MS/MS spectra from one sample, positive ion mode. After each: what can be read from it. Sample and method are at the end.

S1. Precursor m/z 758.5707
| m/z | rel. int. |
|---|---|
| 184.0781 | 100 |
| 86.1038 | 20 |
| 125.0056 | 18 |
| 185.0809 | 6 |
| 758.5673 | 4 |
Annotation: Tentatively the lipid PC 34:2 (C42H80NO8P, [M+H]+). Estimated probability 0.53. Retention 5.9 min.
Assigned peaks: 758.5673: C42H81NO8P+ precursor; 184.0781: C12H10NO+

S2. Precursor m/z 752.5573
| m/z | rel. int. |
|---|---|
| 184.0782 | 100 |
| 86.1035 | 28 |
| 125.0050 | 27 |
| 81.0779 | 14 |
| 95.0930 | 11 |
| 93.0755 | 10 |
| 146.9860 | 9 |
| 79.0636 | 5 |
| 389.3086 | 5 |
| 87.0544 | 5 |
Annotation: Best ion formula, uncertain: C43H79NO7P+. Retention 6.1 min.
Assigned peaks: 389.3086: C25H41O3+; 184.0782: C12H10NO+; 146.9860: C4H4O4P+

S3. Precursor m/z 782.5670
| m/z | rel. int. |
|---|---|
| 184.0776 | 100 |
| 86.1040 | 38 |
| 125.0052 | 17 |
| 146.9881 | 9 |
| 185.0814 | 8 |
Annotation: C44H81NO8P+; most likely C44H80NO8P as [M+H]+. No structure assigned. Likely class: Glycerophospholipids. Estimated probability 0.83. Retention 6.1 min.
Assigned peaks: 184.0776: C12H10NO+

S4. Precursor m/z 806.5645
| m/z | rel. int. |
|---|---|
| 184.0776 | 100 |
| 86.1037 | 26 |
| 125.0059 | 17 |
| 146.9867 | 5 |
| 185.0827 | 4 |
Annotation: Probably PC 38:6, C46H80NO8P, as [M+H]+. A better scan would help confirm this. Estimated probability 0.77. Retention 6.1 min.
Assigned peaks: 184.0776: C12H10NO+

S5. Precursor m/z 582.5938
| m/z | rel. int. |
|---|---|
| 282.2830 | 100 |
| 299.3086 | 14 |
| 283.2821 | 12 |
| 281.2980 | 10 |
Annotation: Likely N-[2-(hexadecanoylamino)ethyl]octadecanamide, CCCCCCCCCCCCCCCCCC(=O)NCCNC(=O)CCCCCCCCCCCCCCC or a close isomer (C36H72N2O2, [M+NH4]+). Estimated probability 0.70. Retention 6.2 min.
Assigned peaks: 299.3086: C18H39N2O+; 282.2830: C18H36NO+; 281.2980: C18H37N2+
Ranked candidates for C36H72N2O2 [M+NH4]+: N-[2-(hexadecanoylamino)ethyl]octadecanamide, CCCCCCCCCCCCCCCCCC(=O)NCCNC(=O)CCCCCCCCCCCCCCC: 0.70; other: 0.30

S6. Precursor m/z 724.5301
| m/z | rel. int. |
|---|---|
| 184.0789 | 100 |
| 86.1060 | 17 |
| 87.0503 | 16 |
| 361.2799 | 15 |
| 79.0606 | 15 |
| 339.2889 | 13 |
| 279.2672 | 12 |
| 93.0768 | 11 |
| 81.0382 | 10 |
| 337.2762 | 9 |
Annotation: Best ion formula, uncertain: C41H75NO7P+. Some main peaks are unassigned, so the spectrum may be mixed. Retention 6.3 min.

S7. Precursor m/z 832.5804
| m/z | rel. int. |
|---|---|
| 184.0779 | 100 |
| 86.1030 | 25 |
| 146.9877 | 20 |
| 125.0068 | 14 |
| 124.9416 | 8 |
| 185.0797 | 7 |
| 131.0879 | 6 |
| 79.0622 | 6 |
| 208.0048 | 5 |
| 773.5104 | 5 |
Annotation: C48H83NO8P+; most likely C48H82NO8P as [M+H]+. No structure assigned. Likely class: Glycerophospholipids. Estimated probability 0.85. Retention 6.3 min.
Assigned peaks: 773.5104: C45H74O8P+ (loss of C3H9N); 184.0779: C12H10NO+

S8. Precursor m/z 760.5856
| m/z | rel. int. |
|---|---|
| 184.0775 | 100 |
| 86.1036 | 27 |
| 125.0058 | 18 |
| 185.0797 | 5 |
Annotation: C42H83NO8P+; most likely C42H82NO8P as [M+H]+. No structure assigned. Likely class: Glycerophospholipids. A better scan would help confirm this. Estimated probability 0.89. Retention 6.4 min.
Assigned peaks: 184.0775: C12H10NO+

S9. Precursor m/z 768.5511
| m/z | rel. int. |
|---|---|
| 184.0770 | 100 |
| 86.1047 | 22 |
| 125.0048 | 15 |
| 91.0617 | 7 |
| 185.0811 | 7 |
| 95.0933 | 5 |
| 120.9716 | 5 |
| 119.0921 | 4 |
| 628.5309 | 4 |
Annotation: Best ion formula, uncertain: C43H79NO8P+. Retention 6.4 min.
Assigned peaks: 628.5309: C40H70NO4+; 184.0770: C12H10NO+

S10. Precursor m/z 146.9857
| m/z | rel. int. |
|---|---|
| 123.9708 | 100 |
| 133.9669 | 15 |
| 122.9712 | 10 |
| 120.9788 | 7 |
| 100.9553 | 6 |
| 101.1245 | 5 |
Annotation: Reads as inorganic or metal-containing ion. Estimated probability 0.80. Retention 6.4 min.

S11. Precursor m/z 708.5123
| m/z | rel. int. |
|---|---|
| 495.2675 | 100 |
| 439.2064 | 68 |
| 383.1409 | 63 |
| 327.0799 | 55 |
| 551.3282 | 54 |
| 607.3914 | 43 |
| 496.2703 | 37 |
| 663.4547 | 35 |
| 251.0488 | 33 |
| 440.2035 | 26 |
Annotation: Neutral losses: C2H7N to 663.4547. Retention 6.9 min.

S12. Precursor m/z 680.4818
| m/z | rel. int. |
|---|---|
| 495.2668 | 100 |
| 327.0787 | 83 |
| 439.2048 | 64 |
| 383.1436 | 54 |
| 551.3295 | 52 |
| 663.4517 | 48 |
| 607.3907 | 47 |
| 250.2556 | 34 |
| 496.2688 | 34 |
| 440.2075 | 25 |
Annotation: Best ion formula, uncertain: C42H67NO4P+. Estimated probability 0.71. Retention 7.0 min.
Assigned peaks: 663.4517: C42H64O4P+ (loss of NH3); 607.3907: C38H56O4P+ (loss of C4H11N); 551.3295: C34H48O4P+; 495.2668: C30H40O4P+; 439.2048: C26H32O4P+; 383.1436: C22H24O4P+; 327.0787: C18H16O4P+; 250.2556: C17H32N+

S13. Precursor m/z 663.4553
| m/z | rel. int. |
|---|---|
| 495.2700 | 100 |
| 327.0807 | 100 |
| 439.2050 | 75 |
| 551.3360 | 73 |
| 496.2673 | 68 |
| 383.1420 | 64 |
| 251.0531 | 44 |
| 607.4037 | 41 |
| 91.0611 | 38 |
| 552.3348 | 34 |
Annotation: Tentatively Tris(2,4-di-tert-butylphenyl)phosphate, CC(C)(C)c1ccc(OP(=O)(Oc2ccc(C(C)(C)C)cc2C(C)(C)C)Oc2ccc(C(C)(C)C)cc2C(C)(C)C)c(C(C)(C)C)c1 or a related isomer (C42H63O4P, [M+H]+). Estimated probability 0.58. Retention 7.0 min.
Assigned peaks: 551.3360: C34H48O4P+; 495.2700: C30H40O4P+; 439.2050: C26H32O4P+; 383.1420: C22H24O4P+
Ranked candidates for C42H63O4P [M+H]+: Tris(2,4-di-tert-butylphenyl)phosphate, CC(C)(C)c1ccc(OP(=O)(Oc2ccc(C(C)(C)C)cc2C(C)(C)C)Oc2ccc(C(C)(C)C)cc2C(C)(C)C)c(C(C)(C)C)c1: 0.43; tris(2,6-ditert-butylphenyl) phosphate, CC(C)(C)c1cccc(C(C)(C)C)c1OP(=O)(Oc1c(C(C)(C)C)cccc1C(C)(C)C)Oc1c(C(C)(C)C)cccc1C(C)(C)C: 0.04; other: 0.53

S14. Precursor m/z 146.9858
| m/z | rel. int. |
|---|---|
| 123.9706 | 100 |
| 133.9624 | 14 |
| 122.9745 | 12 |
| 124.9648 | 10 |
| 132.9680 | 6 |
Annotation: Reads as inorganic or metal-containing ion. A better scan would help confirm this. Estimated probability 0.68. Retention 7.0 min.

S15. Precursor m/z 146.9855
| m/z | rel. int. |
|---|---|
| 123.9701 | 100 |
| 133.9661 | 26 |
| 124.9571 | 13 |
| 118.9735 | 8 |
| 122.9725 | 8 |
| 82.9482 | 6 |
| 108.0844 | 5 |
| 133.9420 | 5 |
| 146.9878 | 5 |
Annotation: Reads as inorganic or metal-containing ion. A better scan would help confirm this. Estimated probability 0.68. Retention 7.5 min.

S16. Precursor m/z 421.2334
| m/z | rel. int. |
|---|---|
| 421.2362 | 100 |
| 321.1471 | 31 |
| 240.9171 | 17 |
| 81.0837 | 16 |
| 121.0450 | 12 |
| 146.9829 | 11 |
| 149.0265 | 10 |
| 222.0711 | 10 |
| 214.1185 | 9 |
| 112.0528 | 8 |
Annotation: Likely Tri(butoxyethyl)phosphate, CCCCOCCOP(=O)(OCCOCCCC)OCCOCCCC (C18H39O7P, [M+Na]+). Retention 7.7 min.

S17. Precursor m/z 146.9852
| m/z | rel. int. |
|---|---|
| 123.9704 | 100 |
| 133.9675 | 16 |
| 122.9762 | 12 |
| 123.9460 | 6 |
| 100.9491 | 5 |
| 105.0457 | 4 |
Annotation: Reads as copper adduct ion (CuC3H6N3+). Estimated probability 0.64. Retention 8.1 min.

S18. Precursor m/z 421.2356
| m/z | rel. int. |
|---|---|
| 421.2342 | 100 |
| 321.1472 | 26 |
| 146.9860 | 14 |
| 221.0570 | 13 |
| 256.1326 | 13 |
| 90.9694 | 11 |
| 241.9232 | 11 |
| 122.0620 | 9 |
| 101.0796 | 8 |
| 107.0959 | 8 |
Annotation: Likely Tri(butoxyethyl)phosphate, CCCCOCCOP(=O)(OCCOCCCC)OCCOCCCC (C18H39O7P, [M+Na]+). Retention 8.2 min.

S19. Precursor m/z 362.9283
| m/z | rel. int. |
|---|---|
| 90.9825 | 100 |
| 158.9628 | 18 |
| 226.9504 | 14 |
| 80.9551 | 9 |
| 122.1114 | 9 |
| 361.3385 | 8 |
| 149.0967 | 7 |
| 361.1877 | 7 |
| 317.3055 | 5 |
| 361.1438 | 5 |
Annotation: Reads as inorganic or metal-containing ion. A better scan would help confirm this. Estimated probability 0.76. Retention 8.6 min.

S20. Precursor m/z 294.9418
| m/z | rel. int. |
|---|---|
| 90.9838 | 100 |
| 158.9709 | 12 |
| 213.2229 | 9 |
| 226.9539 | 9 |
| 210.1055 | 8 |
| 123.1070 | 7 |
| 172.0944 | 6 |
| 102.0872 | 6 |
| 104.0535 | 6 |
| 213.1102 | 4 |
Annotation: Reads as inorganic or metal-containing ion. Estimated probability 0.80. Retention 8.7 min.

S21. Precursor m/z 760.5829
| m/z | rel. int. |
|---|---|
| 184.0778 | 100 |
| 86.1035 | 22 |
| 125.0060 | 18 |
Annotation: C42H83NO8P+; most likely C42H82NO8P as [M+H]+. No structure assigned. Likely class: Glycerophospholipids. A better scan would help confirm this. Estimated probability 0.86. Retention 8.8 min.
Assigned peaks: 184.0778: C12H10NO+

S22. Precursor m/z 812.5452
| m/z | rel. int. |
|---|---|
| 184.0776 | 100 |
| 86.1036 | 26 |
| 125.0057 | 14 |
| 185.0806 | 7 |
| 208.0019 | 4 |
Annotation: Ion formula C44H79NO10P+; adduct and structure open. A better scan would help confirm this. Estimated probability 0.97. Retention 8.8 min.
Assigned peaks: 208.0019: C5H7NO6P+; 184.0776: C12H10NO+

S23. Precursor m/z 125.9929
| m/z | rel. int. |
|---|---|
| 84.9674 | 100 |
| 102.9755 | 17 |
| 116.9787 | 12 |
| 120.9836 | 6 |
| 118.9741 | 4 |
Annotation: Reads as inorganic or metal-containing ion. Estimated probability 0.80. Retention 8.8 min.

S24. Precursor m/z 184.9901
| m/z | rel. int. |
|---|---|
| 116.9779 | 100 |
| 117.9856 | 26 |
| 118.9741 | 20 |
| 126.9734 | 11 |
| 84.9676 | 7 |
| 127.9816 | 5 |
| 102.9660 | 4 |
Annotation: Reads as inorganic or metal-containing ion. Estimated probability 0.80. Retention 8.8 min.

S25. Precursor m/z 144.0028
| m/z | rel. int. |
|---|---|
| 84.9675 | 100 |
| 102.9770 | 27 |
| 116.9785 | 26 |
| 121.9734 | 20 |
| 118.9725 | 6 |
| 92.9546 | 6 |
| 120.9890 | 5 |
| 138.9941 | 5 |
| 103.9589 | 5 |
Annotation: Reads as inorganic or metal-containing ion. Estimated probability 0.80. Retention 8.9 min.

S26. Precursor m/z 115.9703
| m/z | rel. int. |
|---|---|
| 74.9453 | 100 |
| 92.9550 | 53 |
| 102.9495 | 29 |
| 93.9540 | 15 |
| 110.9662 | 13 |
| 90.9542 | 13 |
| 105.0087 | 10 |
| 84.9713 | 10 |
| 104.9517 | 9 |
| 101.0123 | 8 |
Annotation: Reads as inorganic or metal-containing ion. Estimated probability 0.80. Retention 8.9 min.

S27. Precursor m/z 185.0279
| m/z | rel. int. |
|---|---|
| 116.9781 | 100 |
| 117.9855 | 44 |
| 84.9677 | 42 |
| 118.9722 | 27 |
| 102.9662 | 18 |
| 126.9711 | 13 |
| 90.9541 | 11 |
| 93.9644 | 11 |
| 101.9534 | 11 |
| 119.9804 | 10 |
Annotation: Reads as inorganic or metal-containing ion. A better scan would help confirm this. Estimated probability 0.78. Retention 9.0 min.

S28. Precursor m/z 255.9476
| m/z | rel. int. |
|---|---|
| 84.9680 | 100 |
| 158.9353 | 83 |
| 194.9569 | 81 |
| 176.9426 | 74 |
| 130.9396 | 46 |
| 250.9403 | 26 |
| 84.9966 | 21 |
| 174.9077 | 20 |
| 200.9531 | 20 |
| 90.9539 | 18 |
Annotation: Reads as inorganic or metal-containing ion. A better scan would help confirm this. Estimated probability 0.78. Retention 9.0 min.

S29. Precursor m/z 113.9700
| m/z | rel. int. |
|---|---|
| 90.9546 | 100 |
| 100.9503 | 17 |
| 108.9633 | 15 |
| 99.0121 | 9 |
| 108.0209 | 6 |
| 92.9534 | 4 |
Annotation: Reads as inorganic or metal-containing ion. A better scan would help confirm this. Estimated probability 0.76. Retention 9.0 min.

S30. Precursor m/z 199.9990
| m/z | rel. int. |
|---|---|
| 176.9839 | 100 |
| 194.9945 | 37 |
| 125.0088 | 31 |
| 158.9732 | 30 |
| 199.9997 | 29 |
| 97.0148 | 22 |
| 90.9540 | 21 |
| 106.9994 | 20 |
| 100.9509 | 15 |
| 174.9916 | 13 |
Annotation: Reads as inorganic or metal-containing ion. Estimated probability 0.80. Retention 9.2 min.

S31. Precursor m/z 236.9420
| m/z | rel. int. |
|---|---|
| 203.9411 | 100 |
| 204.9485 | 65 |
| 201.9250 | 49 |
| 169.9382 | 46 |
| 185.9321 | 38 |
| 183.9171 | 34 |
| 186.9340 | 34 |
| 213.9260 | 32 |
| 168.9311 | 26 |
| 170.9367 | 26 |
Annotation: Reads as inorganic or metal-containing ion. Estimated probability 0.80. Retention 9.2 min.

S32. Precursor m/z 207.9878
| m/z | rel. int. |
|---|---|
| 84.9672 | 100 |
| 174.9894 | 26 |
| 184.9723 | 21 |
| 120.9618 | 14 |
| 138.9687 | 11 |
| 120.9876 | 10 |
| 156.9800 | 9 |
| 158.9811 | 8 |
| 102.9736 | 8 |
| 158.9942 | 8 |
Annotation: Reads as inorganic or metal-containing ion. Estimated probability 0.80. Retention 9.2 min.

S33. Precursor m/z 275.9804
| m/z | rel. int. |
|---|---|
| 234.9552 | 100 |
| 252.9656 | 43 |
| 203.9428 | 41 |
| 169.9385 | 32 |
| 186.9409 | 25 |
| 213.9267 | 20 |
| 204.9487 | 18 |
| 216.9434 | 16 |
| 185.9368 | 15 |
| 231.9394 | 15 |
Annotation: Reads as inorganic or metal-containing ion. Estimated probability 0.80. Retention 9.2 min.

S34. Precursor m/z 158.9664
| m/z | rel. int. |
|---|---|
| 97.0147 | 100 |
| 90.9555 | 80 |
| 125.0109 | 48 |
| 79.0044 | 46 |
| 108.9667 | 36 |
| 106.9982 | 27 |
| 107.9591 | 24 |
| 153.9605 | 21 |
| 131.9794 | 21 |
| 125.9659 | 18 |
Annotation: Reads as inorganic or metal-containing ion. Estimated probability 0.80. Retention 9.3 min.

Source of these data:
Instrument: impact
Method: organic extract, LC-MS positive
Run type: pooled QC
Data set: Leishmania major ear infection Apr 2017
Tags: cutaneous leishmaniasis, ear
MassIVE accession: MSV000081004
